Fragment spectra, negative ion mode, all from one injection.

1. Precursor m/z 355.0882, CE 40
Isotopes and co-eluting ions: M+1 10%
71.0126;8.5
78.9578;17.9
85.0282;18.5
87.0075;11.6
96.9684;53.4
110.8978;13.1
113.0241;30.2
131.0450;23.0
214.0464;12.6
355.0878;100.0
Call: Ion C12H19O12-, likely [M-H]- of C12H20O12; structure open. RT 1.3 min.

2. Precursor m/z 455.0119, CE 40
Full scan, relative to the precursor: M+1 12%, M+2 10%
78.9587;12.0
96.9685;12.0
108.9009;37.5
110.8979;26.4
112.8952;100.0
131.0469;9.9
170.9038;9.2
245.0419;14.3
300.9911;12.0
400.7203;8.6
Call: Reads as inorganic or metal-containing ion. Confidence 0.80. RT 1.3 min.

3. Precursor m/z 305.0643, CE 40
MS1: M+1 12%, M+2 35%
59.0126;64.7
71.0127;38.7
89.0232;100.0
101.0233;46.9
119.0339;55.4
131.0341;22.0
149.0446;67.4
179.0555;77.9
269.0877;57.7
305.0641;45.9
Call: Ion C9H18ClO9-, likely [M+Cl]- of C9H18O9; structure open. Confidence 0.77. RT 1.3 min.
Assigned peaks: 305.0641 C9H18ClO9- (precursor); 179.0555 C6H11O6-; 149.0446 C5H9O5-; 131.0341 C5H7O4-; 119.0339 C4H7O4-; 101.0233 C4H5O3-; 89.0232 C3H5O3-; 71.0127 C3H3O2-; 59.0126 C2H3O2-

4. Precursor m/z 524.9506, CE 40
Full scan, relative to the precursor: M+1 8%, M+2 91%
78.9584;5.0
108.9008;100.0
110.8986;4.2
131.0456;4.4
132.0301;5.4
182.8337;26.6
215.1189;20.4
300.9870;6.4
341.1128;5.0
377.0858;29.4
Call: Reads as inorganic or metal-containing ion. Confidence 0.80. RT 1.3 min.

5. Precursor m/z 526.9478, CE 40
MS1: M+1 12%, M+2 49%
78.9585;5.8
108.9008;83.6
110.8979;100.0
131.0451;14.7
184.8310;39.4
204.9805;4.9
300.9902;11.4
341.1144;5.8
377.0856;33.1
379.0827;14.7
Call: Reads as inorganic or metal-containing ion. Confidence 0.80. RT 1.3 min.

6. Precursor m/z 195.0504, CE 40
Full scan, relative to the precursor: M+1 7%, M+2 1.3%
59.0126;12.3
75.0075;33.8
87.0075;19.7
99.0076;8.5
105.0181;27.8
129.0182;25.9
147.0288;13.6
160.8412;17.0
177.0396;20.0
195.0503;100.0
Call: Likely Gluconic acid, O=C(O)C(O)C(O)C(O)C(O)CO or a close isomer (C6H12O7, [M-H]-). Class: Organooxygen compounds. Confidence 0.87. RT 1.3 min.
Assigned peaks: 195.0503 C6H11O7- (precursor); 177.0396 C6H9O6- (loss of H2O); 147.0288 C5H7O5- (loss of CH4O2); 129.0182 C5H5O4- (loss of CH6O3); 105.0181 C3H5O4- (loss of C3H6O3); 99.0076 C4H3O3- (loss of C2H8O4); 87.0075 C3H3O3-; 75.0075 C2H3O3-; 59.0126 C2H3O2-
Structure candidates for C6H12O7 [M-H]-, most likely first: 0.87 Gluconic acid, O=C(O)C(O)C(O)C(O)C(O)CO; 0.13 something else

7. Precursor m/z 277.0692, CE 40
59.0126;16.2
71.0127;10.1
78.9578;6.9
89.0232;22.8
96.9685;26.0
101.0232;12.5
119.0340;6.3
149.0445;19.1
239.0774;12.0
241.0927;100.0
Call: Ion C8H18ClO8-, likely [M+Cl]- of C8H18O8; structure open. The spectrum may be mixed. RT 1.3 min.

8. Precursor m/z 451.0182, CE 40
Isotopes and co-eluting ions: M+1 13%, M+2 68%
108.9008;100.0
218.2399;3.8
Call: Reads as inorganic or metal-containing ion. Confidence 0.65. RT 1.3 min.

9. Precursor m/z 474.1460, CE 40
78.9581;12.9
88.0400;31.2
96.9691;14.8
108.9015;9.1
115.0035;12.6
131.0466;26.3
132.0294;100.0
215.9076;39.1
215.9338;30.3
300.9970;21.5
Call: No confident formula. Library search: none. RT 1.3 min.

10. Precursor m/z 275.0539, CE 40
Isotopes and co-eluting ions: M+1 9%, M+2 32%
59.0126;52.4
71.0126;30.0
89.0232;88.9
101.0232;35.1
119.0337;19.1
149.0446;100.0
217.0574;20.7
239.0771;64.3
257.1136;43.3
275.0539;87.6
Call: No confident formula. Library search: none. RT 1.3 min.

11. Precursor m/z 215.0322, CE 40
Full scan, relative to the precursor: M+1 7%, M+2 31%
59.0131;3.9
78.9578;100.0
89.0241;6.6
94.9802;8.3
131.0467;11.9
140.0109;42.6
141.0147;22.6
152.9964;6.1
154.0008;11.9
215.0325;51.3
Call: Tentative composition C5H12O7P-. Confidence 0.67. RT 1.3 min.
Assigned peaks: 215.0325 C5H12O7P- (precursor); 89.0241 C3H5O3-; 78.9578 O3P-
Structure candidates for C5H13O7P [M-H]-, most likely first: 0.09 2,3-dihydroxypropyl 2-hydroxyethyl hydrogen phosphate, O=P(O)(OCCO)OCC(O)CO; 0.05 [2-hydroxy-3-(2-hydroxyethoxy)propyl] dihydrogen phosphate, O=P(O)(O)OCC(O)COCCO; 0.04 2-C-Methylerythritol 4-phosphate, CC(O)(CO)C(O)COP(=O)(O)O; 0.82 something else

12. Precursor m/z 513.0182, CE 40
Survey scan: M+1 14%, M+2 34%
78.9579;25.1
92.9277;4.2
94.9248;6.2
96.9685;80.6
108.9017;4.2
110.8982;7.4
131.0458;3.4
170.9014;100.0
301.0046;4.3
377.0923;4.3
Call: Reads as inorganic or metal-containing ion. Confidence 0.80. RT 1.3 min.

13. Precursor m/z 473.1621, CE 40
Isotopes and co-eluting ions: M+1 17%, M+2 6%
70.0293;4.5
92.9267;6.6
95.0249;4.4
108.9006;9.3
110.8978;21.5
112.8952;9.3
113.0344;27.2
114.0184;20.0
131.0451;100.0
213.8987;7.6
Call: No confident formula. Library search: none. RT 1.3 min.

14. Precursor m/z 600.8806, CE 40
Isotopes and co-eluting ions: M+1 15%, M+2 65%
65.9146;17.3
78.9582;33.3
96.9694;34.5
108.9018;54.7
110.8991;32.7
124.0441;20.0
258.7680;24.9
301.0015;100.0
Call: Reads as inorganic or metal-containing ion. Confidence 0.65. RT 1.3 min.

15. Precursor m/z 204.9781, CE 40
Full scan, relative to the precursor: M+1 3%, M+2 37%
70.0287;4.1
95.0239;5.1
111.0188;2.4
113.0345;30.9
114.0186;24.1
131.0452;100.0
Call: No confident formula. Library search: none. RT 1.3 min.

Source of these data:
Source: Triticum aestivum
Acquired on: Thermo Q Exactive HF-X Orbitrap
Preparation in this study: Grains (100 mg) ground in liquid nitrogen, extracted with 80% methanol, diluted to 53% methanol. Hypersil Gold C18 column, 12-min gradient, Q Exactive HF-X, positive and negative polarity.
Run details: strain: Zhoumai 22; method: negative polarity, C18; material: grain; extract: 80% methanol; cultivar: ZM22
Study: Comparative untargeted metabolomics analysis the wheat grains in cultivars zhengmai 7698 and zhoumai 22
